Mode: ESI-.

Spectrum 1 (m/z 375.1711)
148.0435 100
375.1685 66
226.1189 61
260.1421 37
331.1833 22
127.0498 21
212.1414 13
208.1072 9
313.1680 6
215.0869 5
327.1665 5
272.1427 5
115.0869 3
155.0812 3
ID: Ion formula C15H27N4O5S-; adduct and structure open. Elutes at 329 s. CE 30.

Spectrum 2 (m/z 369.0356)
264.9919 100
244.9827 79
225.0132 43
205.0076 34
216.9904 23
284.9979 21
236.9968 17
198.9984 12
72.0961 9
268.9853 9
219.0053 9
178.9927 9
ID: Tentative formulas, best first: C9H13N4O10S- (83% of fragment height). Elutes at 684 s. CE 30.

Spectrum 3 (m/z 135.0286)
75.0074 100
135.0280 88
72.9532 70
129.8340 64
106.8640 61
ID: Likely inorganic or metal-containing ion. Elutes at 1530 s. CE 30.

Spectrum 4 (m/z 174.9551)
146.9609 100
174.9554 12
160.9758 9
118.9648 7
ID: Reads as calcium adduct ion (CaC3H3O6-). This scan alone may not settle the call. Elutes at 1125 s. CE 30.

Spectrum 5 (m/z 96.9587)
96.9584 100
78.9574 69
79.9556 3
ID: Likely inorganic or metal-containing ion. Elutes at 668 s. CE 30.

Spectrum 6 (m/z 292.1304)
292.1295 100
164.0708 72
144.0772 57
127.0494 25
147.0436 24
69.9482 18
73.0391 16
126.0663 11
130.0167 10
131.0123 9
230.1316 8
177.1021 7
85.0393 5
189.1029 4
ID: Not annotated. Elutes at 301 s. CE 30.

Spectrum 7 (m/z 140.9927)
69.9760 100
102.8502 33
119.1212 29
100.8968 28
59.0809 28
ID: Likely inorganic or metal-containing ion. Elutes at 789 s. CE 30.

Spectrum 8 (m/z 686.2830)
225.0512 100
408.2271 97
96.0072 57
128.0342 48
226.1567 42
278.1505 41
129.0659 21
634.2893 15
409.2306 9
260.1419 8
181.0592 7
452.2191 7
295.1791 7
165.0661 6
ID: No annotation. Elutes at 484 s. CE 30.

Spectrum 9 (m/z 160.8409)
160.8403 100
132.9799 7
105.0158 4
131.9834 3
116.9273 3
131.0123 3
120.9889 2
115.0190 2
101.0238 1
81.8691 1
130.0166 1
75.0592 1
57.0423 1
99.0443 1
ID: Not annotated. Elutes at 1062 s. CE 30.

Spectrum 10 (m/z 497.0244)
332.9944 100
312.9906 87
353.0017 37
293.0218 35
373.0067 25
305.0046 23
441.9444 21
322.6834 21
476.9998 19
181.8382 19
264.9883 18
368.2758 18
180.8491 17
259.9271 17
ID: Tentative formulas, best first: C20H18ClN2O7S2- (65% of fragment height). Elutes at 793 s. CE 30.

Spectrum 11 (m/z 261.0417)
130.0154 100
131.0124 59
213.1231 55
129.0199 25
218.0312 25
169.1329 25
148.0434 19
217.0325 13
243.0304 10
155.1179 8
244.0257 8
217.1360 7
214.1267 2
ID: Possibly a dimer of the ion at 130.0154. Elutes at 335 s. CE 30.

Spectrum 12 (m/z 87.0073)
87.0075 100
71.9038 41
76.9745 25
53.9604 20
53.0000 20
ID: Likely inorganic or metal-containing ion. Elutes at 369 s. CE 30.

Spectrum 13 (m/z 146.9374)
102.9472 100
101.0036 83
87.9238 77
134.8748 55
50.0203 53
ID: Likely inorganic or metal-containing ion. Elutes at 1606 s. CE 30.

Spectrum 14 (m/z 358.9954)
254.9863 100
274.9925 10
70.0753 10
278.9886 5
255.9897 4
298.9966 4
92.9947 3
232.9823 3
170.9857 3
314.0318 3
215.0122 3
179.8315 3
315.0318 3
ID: Tentative formulas, best first: C8H12N2O10PS- (73% of fragment height). Elutes at 683 s. CE 30.

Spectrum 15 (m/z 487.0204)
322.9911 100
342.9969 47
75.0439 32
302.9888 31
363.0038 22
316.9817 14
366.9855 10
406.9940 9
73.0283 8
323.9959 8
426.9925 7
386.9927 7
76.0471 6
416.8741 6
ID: No annotation. Elutes at 816 s. CE 30.

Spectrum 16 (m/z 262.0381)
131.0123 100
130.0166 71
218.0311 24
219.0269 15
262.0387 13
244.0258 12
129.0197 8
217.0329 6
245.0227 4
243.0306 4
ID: Likely metal adduct ion. Elutes at 614 s. CE 30.

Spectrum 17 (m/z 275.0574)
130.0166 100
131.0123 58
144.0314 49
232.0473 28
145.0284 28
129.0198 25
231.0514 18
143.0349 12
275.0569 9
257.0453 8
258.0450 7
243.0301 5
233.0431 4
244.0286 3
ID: Reads as nickel adduct ion (NiC12H15N3O-). Elutes at 1126 s. CE 30.

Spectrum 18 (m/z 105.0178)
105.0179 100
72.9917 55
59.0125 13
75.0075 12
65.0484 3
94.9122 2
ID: Best ion formula, uncertain: C3H5O4-. Elutes at 1748 s. CE 30.
Annotated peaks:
- m/z 105.0179 C3H5O4- precursor
- m/z 75.0075 C2H3O3- (loss of CH2O)
- m/z 72.9917 C2HO3- (loss of CH4O)
- m/z 59.0125 C2H3O2- (loss of CH2O2)

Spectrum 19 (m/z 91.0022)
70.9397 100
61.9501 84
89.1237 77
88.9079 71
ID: Likely inorganic or metal-containing ion. Elutes at 701 s. CE 30.

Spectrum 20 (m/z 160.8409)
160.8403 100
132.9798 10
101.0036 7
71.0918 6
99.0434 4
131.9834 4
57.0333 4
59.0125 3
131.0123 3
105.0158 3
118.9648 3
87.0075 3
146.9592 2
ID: Likely inorganic or metal-containing ion. This scan alone may not settle the call. Elutes at 1162 s. CE 30.

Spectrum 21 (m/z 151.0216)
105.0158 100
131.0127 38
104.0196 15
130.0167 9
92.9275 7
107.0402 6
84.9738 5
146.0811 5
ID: Precursor loses CH2O2 to 105.0158. Elutes at 1036 s. CE 30.

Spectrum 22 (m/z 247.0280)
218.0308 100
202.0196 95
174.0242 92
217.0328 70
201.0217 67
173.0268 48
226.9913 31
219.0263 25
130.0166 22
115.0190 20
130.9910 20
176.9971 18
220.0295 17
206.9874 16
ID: Precursor loses CH2O2 to 201.0217, C2H2O3 to 173.0268. Elutes at 844 s. CE 30.

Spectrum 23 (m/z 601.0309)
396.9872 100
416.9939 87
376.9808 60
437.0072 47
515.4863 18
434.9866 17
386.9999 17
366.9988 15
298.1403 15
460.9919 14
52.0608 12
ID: Tentative formulas, best first: C16H18N4O19P- (87% of fragment height). Elutes at 854 s. CE 30.

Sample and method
Organism or sample type: Homo sapiens
MS platform: Agilent 6545 QTOF
This injection: strain: MDA-MB-231; extract: 80% methanol; genotype: control (empty vector); material: breast cancer cells; chromatography: Reversed phase; Agilent InfityLab Poroshell 120 SB-C18 (100 x 2.1mm, 2.7um)
Title: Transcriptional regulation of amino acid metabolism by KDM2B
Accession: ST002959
